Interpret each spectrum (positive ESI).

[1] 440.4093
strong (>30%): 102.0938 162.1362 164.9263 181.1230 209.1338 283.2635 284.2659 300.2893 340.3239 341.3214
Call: Best ion formula, uncertain: C27H54NO3+. Much of the strong signal is not assigned to this ion. It comes off at 7.8 min.

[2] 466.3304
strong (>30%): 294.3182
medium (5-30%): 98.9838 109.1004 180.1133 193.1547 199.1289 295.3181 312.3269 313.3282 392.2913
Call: Ion formula C23H49NO6P+; adduct and structure open. It comes off at 7.6 min.

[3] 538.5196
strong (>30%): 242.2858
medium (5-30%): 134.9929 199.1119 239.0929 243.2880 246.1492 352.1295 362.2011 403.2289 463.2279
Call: Best ion formula, uncertain: C34H68NO3+. It comes off at 7.4 min.
Annotated peaks: 242.2858 C16H36N+

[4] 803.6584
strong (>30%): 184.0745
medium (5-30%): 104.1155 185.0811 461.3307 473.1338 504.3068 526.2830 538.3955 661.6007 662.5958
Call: Best ion formula, uncertain: C45H92N2O7P+. It comes off at 7.5 min.
Annotated peaks: 185.0811 C9H13O4+

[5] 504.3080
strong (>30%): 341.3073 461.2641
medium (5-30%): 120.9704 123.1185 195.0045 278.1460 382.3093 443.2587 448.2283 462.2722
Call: Likely the lipid LPE 18:0 (C23H48NO7P, [M+Na]+). It comes off at 7.3 min.
Annotated peaks: 341.3073 C21H41O3+ loss of C2H7NNaO4P | 382.3093 C19H45NO4P+ loss of C4H3NaO3 | 461.2641 C21H43NaO7P+ loss of C2H5N

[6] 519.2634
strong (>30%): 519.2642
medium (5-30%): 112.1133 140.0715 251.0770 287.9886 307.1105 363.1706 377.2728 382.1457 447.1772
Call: Low-mass fragments fit 140.0715 C7H10NO2+, 112.1133 C7H14N+. It comes off at 8.2 min.

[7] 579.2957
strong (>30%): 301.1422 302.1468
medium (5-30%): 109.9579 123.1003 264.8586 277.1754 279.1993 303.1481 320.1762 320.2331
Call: Best ion formula, uncertain: C32H44NaO8+. A better scan would help confirm this. It comes off at 7.4 min.
Annotated peaks: 277.1754 C15H26NaO3+

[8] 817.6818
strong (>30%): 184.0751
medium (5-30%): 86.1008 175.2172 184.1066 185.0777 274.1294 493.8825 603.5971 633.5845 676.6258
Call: Best ion formula, uncertain: C46H94N2O7P+. It comes off at 7.5 min.
Annotated peaks: 184.0751 C12H10NO+ | 633.5845 C41H77O4+ loss of C5H17N2O3P | 676.6258 C43H82NO4+ loss of C3H12NO3P

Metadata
Study organism: Homo sapiens
Mass spectrometer: maXis
Preparation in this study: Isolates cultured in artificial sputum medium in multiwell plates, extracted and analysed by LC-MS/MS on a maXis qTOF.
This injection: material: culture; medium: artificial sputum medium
Dataset: CF Strains ASM Media
MassIVE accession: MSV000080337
